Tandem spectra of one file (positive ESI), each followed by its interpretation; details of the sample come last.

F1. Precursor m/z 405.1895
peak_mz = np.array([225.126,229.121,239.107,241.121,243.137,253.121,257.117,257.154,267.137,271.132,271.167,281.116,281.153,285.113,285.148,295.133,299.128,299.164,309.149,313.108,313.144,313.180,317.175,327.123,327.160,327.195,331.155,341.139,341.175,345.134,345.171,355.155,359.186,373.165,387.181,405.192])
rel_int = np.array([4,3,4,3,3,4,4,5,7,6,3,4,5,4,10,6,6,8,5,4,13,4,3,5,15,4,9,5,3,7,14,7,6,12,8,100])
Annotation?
Best ion formula, uncertain: C22H29O7+. A better scan would help confirm this. Eluted at 7.7 min.

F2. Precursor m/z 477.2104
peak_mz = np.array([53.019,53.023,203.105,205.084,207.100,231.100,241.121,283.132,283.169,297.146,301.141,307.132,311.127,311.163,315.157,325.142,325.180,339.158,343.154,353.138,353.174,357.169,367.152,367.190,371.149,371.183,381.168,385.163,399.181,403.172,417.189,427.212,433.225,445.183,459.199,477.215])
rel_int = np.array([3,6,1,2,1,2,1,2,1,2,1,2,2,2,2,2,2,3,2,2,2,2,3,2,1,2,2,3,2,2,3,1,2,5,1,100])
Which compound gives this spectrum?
Precursor loses CH4O to 445.183, C2H4O2 to 417.189, C6H10O5 to 315.157, C6H12O6 to 297.146. No confident formula. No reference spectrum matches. Eluted at 8.1 min.

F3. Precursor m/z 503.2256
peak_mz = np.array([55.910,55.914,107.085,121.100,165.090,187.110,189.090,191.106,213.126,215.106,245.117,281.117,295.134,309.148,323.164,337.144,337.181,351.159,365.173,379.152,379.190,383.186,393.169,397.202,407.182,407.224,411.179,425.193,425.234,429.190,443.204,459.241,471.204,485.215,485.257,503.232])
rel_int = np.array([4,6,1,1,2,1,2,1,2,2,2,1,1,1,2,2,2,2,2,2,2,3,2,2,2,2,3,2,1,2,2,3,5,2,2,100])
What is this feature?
Precursor loses H2O to 485.215, C2H4O2 to 443.204. Small ions: 165.090 C10H13O2+, 121.100 C9H13+. No confident formula. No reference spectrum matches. Eluted at 8.3 min.

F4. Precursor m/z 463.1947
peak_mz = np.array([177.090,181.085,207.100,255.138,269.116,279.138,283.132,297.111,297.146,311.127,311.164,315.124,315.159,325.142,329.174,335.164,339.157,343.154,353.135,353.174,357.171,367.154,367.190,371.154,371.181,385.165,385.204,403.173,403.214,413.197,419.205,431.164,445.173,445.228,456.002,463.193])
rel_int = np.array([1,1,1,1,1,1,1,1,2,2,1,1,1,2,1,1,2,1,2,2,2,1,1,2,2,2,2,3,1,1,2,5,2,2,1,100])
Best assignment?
Ion formula C24H31O9+; adduct and structure open. A better scan would help confirm this. Eluted at 7.8 min.

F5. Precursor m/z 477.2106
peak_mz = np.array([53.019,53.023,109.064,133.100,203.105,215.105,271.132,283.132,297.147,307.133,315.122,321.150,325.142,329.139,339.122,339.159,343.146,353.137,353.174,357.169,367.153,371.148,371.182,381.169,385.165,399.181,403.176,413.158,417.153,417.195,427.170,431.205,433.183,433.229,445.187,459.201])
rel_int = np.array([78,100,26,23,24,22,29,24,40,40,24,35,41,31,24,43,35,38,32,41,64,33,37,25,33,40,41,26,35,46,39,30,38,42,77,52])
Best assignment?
Precursor loses CH2O2 to 431.205, C6H12O6 to 297.147. No confident formula. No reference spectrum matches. Eluted at 7.6 min.

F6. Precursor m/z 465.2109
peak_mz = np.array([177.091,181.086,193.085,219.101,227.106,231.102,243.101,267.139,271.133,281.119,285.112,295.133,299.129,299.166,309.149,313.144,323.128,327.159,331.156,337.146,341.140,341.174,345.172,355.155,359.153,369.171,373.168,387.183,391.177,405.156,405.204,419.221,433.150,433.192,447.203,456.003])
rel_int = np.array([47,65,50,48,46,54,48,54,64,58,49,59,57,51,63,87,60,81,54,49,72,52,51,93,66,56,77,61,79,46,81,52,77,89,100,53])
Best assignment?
Best ion formula, uncertain: C24H33O9+. A better scan would help confirm this. Eluted at 7.6 min.

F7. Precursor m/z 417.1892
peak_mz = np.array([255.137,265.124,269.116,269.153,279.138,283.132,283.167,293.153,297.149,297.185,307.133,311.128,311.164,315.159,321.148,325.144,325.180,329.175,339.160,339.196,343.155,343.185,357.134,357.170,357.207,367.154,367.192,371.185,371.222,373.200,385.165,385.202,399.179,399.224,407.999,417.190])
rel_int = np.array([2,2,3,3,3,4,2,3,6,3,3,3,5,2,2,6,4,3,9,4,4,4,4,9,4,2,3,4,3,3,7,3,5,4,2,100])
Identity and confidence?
Precursor loses H2O to 399.179, C6H10O5 to 255.137. No confident formula. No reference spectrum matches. Eluted at 8.0 min.

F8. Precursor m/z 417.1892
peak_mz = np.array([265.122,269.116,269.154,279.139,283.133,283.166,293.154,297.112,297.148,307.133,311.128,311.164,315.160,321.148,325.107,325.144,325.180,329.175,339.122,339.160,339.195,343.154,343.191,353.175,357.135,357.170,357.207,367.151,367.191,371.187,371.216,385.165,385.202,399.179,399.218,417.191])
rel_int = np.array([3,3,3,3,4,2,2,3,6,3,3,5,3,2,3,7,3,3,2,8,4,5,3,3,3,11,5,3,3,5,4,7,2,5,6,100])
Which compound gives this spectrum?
Best ion formula, uncertain: C23H29O7+. May be an in-source fragment. Eluted at 7.8 min.

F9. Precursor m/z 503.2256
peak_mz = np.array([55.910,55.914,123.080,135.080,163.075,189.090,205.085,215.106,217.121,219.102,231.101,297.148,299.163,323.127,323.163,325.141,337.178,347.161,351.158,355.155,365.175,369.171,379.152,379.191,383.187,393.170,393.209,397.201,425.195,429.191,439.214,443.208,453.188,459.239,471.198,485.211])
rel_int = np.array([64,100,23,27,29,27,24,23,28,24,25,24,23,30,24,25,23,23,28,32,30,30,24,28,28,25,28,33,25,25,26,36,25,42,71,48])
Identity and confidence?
Precursor loses CH4O to 471.198. Small ions: 135.080 C9H11O+, 123.080 C8H11O+. No confident formula. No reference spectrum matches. Eluted at 8.2 min.

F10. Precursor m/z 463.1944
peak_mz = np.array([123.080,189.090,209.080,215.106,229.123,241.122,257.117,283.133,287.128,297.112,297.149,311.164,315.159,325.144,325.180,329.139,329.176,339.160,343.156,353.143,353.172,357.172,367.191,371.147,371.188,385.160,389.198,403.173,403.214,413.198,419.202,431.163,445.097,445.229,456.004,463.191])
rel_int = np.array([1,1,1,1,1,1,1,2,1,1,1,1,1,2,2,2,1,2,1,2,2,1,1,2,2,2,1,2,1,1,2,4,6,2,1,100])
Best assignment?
Precursor loses C2H4O2 to 403.173. Small ions: 123.080 C8H11O+. No confident formula. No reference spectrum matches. Eluted at 8.0 min.

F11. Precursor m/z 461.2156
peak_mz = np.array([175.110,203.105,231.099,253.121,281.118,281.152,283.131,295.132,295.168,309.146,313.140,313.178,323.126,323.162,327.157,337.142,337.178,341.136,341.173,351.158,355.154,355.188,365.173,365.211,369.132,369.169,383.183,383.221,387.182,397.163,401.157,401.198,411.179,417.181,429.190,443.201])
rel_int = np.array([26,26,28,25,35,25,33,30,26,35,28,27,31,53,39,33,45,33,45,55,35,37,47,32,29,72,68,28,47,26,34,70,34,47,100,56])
annotation = ["","","","C17H17O2+","","C19H21O2+ (loss of C6H12O6)","C18H19O3+ (loss of C7H14O5)","C19H19O3+ (loss of C6H14O5)","C20H23O2+ (loss of C5H10O6)","","","C20H25O3+ (loss of C5H8O5)","","C21H23O3+ (loss of C4H10O5)","C20H23O4+ (loss of C5H10O4)","","C22H25O3+ (loss of C3H8O5)","","C21H25O4+ (loss of C4H8O4)","C22H23O4+ (loss of C3H10O4)","","C22H27O4+ (loss of C3H6O4)","C23H25O4+ (loss of C2H8O4)","C24H29O3+ (loss of CH4O5)","","C22H25O5+ (loss of C3H8O3)","","C24H31O4+ (loss of CH2O4)","","C23H25O6+ (loss of C2H8O2)","C22H25O7+ (loss of C3H8O)","","C24H27O6+ (loss of CH6O2)","","C24H29O7+ (loss of CH4O)",""]
Identity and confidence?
Ion formula C25H33O8+; adduct and structure open. A better scan would help confirm this. Eluted at 8.2 min.
Possible structures for C25H32O8 [M+H]+ (probability): CCOC(=O)C(C)=CC=CC1(C)OC(=O)C23CC=C(C(=O)OC)CCC2(OC(C)=O)C1CC3 (0.22); CCc1occc1C1CC2(C)C(CCC3(C)C(C(=O)OC)CC(OC(C)=O)C(=O)C32)C(=O)O1 (0.06); not listed (0.72)

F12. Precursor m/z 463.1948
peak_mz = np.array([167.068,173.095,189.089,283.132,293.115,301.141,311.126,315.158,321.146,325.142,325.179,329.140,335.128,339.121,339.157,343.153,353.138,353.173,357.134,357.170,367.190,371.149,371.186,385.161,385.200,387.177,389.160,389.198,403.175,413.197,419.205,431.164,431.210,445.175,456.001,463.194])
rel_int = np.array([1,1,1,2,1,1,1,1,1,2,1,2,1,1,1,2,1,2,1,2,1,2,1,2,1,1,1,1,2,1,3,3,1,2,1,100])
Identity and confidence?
Ion formula C24H31O9+; adduct and structure open. A better scan would help confirm this. Eluted at 7.8 min.

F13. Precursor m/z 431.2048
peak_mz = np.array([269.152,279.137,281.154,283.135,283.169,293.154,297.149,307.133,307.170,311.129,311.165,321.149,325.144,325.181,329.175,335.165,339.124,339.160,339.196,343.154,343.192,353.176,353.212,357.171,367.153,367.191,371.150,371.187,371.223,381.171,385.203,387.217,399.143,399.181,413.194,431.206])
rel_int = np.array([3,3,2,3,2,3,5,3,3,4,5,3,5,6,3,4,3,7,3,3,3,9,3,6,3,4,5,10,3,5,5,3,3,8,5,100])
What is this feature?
Ion formula C24H31O7+; adduct and structure open. A better scan would help confirm this. Eluted at 8.2 min.

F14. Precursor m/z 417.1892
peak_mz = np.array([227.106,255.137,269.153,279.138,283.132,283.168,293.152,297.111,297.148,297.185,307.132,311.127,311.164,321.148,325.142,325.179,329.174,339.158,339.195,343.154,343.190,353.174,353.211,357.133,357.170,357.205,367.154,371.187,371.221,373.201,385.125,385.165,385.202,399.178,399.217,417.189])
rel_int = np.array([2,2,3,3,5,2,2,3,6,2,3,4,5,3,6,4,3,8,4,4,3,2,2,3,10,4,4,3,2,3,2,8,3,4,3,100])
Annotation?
Precursor loses H2O to 399.178, C6H10O5 to 255.137. No confident formula. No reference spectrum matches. Eluted at 8.0 min.

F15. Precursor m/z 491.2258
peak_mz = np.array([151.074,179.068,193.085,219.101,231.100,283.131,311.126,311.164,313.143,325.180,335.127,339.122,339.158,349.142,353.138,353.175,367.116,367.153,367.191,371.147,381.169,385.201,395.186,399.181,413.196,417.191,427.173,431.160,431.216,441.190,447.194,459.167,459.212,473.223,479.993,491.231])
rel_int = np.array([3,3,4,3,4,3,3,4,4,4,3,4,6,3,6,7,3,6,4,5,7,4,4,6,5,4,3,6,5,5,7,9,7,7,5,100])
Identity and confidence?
Best ion formula, uncertain: C26H35O9+. A better scan would help confirm this. Eluted at 7.7 min.

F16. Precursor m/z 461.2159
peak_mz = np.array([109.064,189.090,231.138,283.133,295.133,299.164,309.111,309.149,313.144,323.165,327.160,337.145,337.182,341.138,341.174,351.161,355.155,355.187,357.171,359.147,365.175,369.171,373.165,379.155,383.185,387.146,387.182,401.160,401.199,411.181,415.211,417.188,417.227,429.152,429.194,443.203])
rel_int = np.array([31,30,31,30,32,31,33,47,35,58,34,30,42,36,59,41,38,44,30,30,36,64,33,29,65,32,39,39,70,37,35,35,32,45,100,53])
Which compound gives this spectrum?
Ion formula C25H33O8+; adduct and structure open. A better scan would help confirm this. Eluted at 8.1 min.

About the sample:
Source given for the study: environmental samples
Mass spectrometer: Q Exactive
Study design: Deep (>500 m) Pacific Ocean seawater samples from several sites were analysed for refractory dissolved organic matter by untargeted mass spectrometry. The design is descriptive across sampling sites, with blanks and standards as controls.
Material: deep seawater dissolved organic matter
Setting: Station M, Pacific, deep water (>500 m)
Dataset: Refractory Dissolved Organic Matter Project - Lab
